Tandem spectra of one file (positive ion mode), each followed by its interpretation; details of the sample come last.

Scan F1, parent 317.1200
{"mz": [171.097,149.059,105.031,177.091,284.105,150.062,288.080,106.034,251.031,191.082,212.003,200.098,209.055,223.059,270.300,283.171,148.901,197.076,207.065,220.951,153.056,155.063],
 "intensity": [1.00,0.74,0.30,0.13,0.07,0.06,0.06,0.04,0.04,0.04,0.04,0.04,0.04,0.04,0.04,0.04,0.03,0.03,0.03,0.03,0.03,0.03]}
Likely formula C14H20O8 ([M+H]+, ion C14H21O8+). This scan alone may not settle the call. Estimated probability 0.76. Elutes at 123 s.
Peak assignments: 177.091 = C11H13O2+ (loss of C3H8O6); 149.059 = C9H9O2+ (loss of C5H12O6); 105.031 = C7H5O+

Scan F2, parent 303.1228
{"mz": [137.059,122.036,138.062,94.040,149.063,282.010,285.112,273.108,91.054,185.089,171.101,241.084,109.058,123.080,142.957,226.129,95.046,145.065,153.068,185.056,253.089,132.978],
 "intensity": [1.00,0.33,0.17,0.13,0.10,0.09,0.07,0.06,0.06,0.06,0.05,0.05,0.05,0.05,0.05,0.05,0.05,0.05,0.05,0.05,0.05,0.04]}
Likely formula C17H18O5 ([M+H]+, ion C17H19O5+). Estimated probability 0.82. Elutes at 124 s.
Ranked candidates for C17H18O5 [M+H]+: COc1ccc(CCC(=O)c2c(O)cc(C)cc2O)cc1O (0.14); Griffithane D, COC1=CC(=O)C(CCCc2ccc(O)c(OC)c2)=CC1=O (0.03); not listed (0.83)
Peak assignments: 285.112 = C17H17O4+ (loss of H2O); 273.108 = C16H17O4+ (loss of CH2O); 241.084 = C15H13O3+ (loss of C2H6O2); 171.101 = C9H15O3+ (loss of C8H4O2); 153.068 = C12H9+ (loss of C5H10O5); 145.065 = C10H9O+ (loss of C7H10O4); 137.059 = C8H9O2+ (loss of C9H10O3); 123.080 = C8H11O+ (loss of C9H8O4); 91.054 = C7H7+

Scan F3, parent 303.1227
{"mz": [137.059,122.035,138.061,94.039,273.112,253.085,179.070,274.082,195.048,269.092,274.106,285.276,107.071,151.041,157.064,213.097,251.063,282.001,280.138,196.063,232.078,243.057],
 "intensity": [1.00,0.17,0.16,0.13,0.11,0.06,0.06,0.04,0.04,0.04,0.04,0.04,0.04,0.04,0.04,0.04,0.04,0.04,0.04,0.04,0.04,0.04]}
Likely formula C17H18O5 ([M+H]+, ion C17H19O5+). Estimated probability 0.76. Elutes at 125 s.
Peak assignments: 273.112 = C16H17O4+ (loss of CH2O); 253.085 = C16H13O3+ (loss of CH6O2); 179.070 = C10H11O3+ (loss of C7H8O2); 137.059 = C8H9O2+ (loss of C9H10O3)

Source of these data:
Sample origin: Homo sapiens
Instrument: maXis
Preparation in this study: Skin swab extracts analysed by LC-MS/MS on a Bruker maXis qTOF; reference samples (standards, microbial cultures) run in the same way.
Study design: Skin swabs from two human subjects were collected over a grid of body sites and time points to map molecules across the skin surface. Beauty products, chemical standards, cosmetic ingredients, human cells and microbe extracts were run as references for molecular networking.
Material: skin swab
Title: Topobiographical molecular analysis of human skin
